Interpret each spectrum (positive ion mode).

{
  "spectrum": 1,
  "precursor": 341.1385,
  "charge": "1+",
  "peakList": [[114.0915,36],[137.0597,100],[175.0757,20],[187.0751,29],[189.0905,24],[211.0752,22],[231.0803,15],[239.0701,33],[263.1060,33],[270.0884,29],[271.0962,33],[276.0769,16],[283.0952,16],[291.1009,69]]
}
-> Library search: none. No formula scored well. Small ions: 114.0915 C6H12NO+. Retention time: 181 s.

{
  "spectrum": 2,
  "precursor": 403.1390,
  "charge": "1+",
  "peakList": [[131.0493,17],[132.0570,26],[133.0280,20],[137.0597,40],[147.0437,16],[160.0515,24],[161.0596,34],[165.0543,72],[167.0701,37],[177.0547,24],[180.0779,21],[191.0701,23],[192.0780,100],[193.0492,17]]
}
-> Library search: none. No formula scored well. Retention time: 184 s.

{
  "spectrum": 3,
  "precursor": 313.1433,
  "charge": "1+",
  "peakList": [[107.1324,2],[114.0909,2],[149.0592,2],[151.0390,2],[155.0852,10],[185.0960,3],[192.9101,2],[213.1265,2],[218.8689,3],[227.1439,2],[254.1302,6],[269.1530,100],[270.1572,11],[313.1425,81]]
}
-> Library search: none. No formula scored well. Small ions: 155.0852 C12H11+. Retention time: 184 s.

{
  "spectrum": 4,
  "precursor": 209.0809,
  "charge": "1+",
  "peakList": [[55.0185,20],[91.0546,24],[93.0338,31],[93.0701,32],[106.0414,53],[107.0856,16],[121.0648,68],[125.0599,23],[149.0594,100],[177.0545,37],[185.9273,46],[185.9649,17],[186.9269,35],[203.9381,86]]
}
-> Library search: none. No formula scored well. Small ions: 125.0599 C7H9O2+, 121.0648 C8H9O+, 107.0856 C8H11+, 93.0701 C7H9+, 93.0338 C6H5O+, 91.0546 C7H7+, 55.0185 C3H3O+. Commonly read as 91.0546 (benzyl or tropylium), though other structures fit. Retention time: 185 s.

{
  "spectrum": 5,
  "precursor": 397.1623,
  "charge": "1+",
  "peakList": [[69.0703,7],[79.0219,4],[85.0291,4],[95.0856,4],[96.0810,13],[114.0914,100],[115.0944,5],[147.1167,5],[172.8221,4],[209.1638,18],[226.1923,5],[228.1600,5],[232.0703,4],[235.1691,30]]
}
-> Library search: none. No formula scored well. Small ions: 114.0914 C6H12NO+, 96.0810 C6H10N+, 69.0703 C5H9+. Retention time: 187 s.

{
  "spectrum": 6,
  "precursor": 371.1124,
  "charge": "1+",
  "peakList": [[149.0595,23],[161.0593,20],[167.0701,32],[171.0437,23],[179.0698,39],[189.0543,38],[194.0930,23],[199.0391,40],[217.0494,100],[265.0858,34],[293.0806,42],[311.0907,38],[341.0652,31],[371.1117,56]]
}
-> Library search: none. No formula scored well. Retention time: 187 s.

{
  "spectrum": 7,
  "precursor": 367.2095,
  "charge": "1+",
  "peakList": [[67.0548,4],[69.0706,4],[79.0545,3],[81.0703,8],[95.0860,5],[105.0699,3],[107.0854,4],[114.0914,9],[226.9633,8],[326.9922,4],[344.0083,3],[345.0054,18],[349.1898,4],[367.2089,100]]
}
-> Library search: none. No formula scored well. Small ions: 114.0914 C6H12NO+, 107.0854 C8H11+, 105.0699 C8H9+, 95.0860 C7H11+, 81.0703 C6H9+, 79.0545 C6H7+, 69.0706 C5H9+, 67.0548 C5H7+. Retention time: 188 s.

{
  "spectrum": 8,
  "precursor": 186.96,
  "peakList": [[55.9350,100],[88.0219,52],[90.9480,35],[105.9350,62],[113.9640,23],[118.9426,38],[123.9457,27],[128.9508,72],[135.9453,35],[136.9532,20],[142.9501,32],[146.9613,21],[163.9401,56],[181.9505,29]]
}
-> Likely inorganic or metal-containing ion. Retention time: 189 s.

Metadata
Sample origin: Euphorbiaceae
Acquired on: Q-Exactive Plus
Preparation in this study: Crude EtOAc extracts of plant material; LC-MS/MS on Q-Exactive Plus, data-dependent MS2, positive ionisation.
Method: Q-Exactive Plus, ddMS2, positive mode
Extract: ethyl acetate
Material: plant crude extract
Setting: New Caledonia
Project: New Caledonian Euphorbiaceae part2
